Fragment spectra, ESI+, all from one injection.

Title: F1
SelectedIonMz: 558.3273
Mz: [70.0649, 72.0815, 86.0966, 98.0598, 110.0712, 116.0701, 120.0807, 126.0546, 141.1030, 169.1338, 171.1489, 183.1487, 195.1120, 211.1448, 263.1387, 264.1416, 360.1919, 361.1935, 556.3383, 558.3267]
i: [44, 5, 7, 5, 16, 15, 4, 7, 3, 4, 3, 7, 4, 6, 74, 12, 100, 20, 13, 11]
annotation: ["C4H8N+", "C4H10N+", "C5H12N+", "C5H8NO+", "C5H8N3+", "C5H10NO2+", "C8H10N+", "C6H8NO2+", null, null, null, null, null, "C11H19N2O2+", "C14H19N2O3+", null, "C19H26N3O4+ loss of C10H18N2O2", null, null, "C29H44N5O6+ precursor"]
Result: [M+H]+ of C29H43N5O6; probably CC(C)C(N)C(=O)NC(C(=O)N1CCCC1C(=O)N1CCCC1C(=O)NC(Cc1ccccc1)C(=O)O)C(C)C or a near isomer. Estimated probability 0.77. Retention 5.8 min.
Candidates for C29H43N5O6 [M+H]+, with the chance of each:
  CC(C)C(N)C(=O)NC(C(=O)N1CCCC1C(=O)N1CCCC1C(=O)NC(Cc1ccccc1)C(=O)O)C(C)C 0.77
  none of these 0.23

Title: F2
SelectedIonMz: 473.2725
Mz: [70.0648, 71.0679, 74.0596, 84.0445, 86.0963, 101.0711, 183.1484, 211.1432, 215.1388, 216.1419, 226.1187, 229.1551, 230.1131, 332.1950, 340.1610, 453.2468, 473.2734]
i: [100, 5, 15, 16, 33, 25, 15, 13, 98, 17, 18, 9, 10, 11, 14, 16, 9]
annotation: ["C4H8N+", null, "C3H8NO+", "C4H6NO+", "C5H12N+", "C4H9N2O+", null, "C11H19N2O2+", "C10H19N2O3+", null, "C10H16N3O3+", null, "C9H16N3O4+", "C18H26N3O3+ loss of C7H11NO2", null, null, "C25H37N4O5+ precursor"]
Result: C25H37N4O5+; most likely C25H36N4O5 as [M+H]+. No structure assigned. Class: Polypeptides. A better scan would help confirm this. Estimated probability 0.82. Retention 5.8 min.
Candidates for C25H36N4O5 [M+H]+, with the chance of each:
  CCC(C)C(NC(=O)C1CCCN1C(=O)C1CCCN1C(=O)C(N)Cc1ccccc1)C(=O)O (in silico) 0.08
  CC(C)CC(NC(=O)C1CCCN1C(=O)C1CCCN1C(=O)C(N)Cc1ccccc1)C(=O)O (in silico) 0.04
  none of these 0.88

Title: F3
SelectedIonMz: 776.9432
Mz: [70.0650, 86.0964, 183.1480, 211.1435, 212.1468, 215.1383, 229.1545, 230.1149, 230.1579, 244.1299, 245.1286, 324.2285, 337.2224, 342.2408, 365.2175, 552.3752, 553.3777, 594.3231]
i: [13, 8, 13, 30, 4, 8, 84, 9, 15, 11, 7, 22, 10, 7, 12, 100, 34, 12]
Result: Small ions: 86.0964 C5H12N+, 70.0650 C4H8N+. Retention 5.8 min.

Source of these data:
Organism or sample type: Burkholderia
Acquired on: impact
Sample: strain: Burkholderia ambifaria H14274; extract: solid-phase extraction; treatment: untreated control; medium: LB
Dataset: Burkholderia trimethoprim LB
